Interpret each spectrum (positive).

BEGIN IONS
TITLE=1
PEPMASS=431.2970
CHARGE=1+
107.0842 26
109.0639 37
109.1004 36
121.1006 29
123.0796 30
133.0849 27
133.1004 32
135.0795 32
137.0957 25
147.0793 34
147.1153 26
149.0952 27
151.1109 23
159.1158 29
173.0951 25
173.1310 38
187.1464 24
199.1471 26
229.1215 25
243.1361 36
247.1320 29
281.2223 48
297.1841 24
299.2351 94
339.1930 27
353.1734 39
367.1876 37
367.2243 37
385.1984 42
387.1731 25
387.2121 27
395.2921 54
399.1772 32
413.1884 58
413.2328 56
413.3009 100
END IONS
Fragments with one fitting formula: 173.1310 C13H17+, 159.1158 C12H15+, 151.1109 C10H15O+, 149.0952 C10H13O+, 137.0957 C9H13O+, 135.0795 C9H11O+, 133.1004 C10H13+, 133.0849 C6H13O3+, 123.0796 C8H11O+, 121.1006 C9H13+, 109.1004 C8H13+, 109.0639 C7H9O+. Commonly read as 133.0849 (polyethylene glycol unit), though other structures fit. Observed at 7.3 min.

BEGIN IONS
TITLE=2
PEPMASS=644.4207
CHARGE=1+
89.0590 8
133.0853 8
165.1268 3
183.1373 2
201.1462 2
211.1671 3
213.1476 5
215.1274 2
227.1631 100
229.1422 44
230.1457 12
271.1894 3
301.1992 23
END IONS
C30H62NO13+; most likely C30H58O13 as [M+NH4]+. No structure assigned. This scan alone may not settle the call. Confidence 0.89. Observed at 7.2 min.
Annotated peaks: 89.0590: C4H9O2+; 133.0853: C6H13O3+; 213.1476: C12H21O3+; 227.1631: C13H23O3+; 229.1422: C12H21O4+; 301.1992: C16H29O5+

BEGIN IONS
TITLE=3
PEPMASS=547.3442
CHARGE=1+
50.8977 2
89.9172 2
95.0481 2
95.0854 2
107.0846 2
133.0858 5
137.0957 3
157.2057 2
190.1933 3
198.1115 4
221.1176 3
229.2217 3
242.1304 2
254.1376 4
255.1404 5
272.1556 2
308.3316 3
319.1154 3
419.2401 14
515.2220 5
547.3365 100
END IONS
Fragments with one fitting formula: 137.0957 C9H13O+, 107.0846 C8H11+, 95.0854 C7H11+, 95.0481 C6H7O+. Observed at 7.7 min.

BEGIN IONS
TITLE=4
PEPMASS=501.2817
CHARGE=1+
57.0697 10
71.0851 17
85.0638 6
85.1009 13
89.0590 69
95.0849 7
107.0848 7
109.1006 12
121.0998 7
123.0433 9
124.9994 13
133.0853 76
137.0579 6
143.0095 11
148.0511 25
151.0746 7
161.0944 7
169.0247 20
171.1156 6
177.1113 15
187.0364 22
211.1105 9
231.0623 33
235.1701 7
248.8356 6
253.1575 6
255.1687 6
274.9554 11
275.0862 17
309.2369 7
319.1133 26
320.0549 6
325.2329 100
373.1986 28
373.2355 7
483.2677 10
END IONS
Best ion formula, uncertain: C27H42NaO7+. This scan alone may not settle the call. Confidence 0.81. Observed at 9.0 min.
Annotated peaks: 57.0697: C4H9+; 71.0851: C5H11+; 85.0638: C5H9O+; 85.1009: C6H13+; 95.0849: C7H11+; 107.0848: C8H11+; 109.1006: C8H13+; 121.0998: C9H13+; 123.0433: C7H7O2+; 137.0579: C8H9O2+; 143.0095: C7H4NaO2+; 148.0511: C9H8O2+•; 151.0746: C9H11O2+; 161.0944: C11H13O+; 169.0247: C9H6NaO2+; 171.1156: C13H15+; 187.0364: C9H8NaO3+; 211.1105: C15H15O+; 231.0623: C11H12NaO4+; 253.1575: C18H21O+; 319.1133: C15H20NaO6+; 325.2329: C17H34NaO4+; 373.1986: C22H29O5+; 373.2355: C23H33O4+; 483.2677: C27H40NaO6+ loss of H2O

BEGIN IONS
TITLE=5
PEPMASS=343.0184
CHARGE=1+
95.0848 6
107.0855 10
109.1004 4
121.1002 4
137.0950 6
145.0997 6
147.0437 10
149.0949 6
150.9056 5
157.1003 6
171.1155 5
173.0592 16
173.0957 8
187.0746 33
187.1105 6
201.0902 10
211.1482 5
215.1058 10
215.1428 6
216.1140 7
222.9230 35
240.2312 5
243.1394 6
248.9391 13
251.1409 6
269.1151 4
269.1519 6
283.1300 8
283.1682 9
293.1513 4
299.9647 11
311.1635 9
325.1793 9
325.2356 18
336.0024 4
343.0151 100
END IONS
Fragments with one fitting formula: 137.0950 C9H13O+, 121.1002 C9H13+, 109.1004 C8H13+, 95.0848 C7H11+. Observed at 9.5 min.

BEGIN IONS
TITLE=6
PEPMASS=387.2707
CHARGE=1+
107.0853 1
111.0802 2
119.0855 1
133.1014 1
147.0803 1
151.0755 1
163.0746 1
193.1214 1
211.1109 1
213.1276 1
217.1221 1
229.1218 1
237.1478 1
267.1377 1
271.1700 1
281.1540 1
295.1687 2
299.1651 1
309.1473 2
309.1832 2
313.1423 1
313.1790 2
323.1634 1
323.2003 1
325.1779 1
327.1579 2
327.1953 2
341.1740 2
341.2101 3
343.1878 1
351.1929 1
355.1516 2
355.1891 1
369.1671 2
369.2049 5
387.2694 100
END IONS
Fragments with one fitting formula: 111.0802 C7H11O+, 107.0853 C8H11+. Observed at 7.4 min.

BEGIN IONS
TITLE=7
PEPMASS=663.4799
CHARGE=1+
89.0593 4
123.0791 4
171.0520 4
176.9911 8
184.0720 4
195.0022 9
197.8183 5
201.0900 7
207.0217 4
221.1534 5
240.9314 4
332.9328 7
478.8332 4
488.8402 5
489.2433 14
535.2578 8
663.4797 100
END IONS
Best ion formula, uncertain: C37H68NaO8+. This ion alone may not settle the call. Observed at 8.8 min.

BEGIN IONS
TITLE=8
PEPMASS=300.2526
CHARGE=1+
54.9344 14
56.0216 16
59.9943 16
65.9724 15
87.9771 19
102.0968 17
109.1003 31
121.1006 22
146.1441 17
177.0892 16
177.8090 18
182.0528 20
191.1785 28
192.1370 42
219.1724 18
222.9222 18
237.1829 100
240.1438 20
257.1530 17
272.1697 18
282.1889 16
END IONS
Ion formula C17H34NO3+; adduct and structure open. Observed at 8.1 min.

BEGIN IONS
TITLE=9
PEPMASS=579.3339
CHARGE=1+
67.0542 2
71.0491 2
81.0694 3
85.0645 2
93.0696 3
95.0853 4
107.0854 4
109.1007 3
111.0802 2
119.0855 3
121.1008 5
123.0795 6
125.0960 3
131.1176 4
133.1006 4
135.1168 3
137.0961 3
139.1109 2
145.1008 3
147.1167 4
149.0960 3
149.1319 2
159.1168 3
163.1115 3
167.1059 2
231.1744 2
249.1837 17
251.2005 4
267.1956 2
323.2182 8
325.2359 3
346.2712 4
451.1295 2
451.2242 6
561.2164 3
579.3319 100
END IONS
Fragments with one fitting formula: 167.1059 C10H15O2+, 149.1319 C11H17+, 139.1109 C9H15O+, 133.1006 C10H13+, 131.1176 C6H15N2O+, 123.0795 C8H11O+, 121.1008 C9H13+, 111.0802 C7H11O+, 109.1007 C8H13+, 107.0854 C8H11+, 95.0853 C7H11+, 93.0696 C7H9+, 85.0645 C5H9O+, 81.0694 C6H9+, 71.0491 C4H7O+, 67.0542 C5H7+. Observed at 6.8 min.

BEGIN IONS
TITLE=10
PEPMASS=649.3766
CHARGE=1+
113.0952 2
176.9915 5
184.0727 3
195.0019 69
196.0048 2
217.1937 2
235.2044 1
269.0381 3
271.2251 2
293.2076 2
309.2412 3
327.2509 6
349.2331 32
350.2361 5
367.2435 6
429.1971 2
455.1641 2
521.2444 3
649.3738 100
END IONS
Best ion formula, uncertain: C30H58NaO13+. This ion alone may not settle the call. Observed at 8.2 min.

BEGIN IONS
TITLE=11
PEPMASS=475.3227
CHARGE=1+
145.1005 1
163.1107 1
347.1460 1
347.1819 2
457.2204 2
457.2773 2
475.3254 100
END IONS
Best ion formula, uncertain: C23H48NaO8+. This ion alone may not settle the call. Observed at 7.4 min.

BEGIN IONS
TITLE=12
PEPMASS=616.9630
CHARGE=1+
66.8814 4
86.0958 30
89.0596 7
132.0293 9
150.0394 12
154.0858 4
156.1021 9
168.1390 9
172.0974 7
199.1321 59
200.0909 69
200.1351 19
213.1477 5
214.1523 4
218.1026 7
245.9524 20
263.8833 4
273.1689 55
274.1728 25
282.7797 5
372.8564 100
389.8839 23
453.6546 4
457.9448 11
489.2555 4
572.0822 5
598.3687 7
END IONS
Fragments with one fitting formula: 89.0596 C4H9O2+, 86.0958 C5H12N+. Commonly read as 86.0958 (leucine or isoleucine immonium), though other structures fit. Observed at 6.8 min.

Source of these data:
Source given for the study: environmental samples
Acquired on: LTQ Orbitrap Elite
Material: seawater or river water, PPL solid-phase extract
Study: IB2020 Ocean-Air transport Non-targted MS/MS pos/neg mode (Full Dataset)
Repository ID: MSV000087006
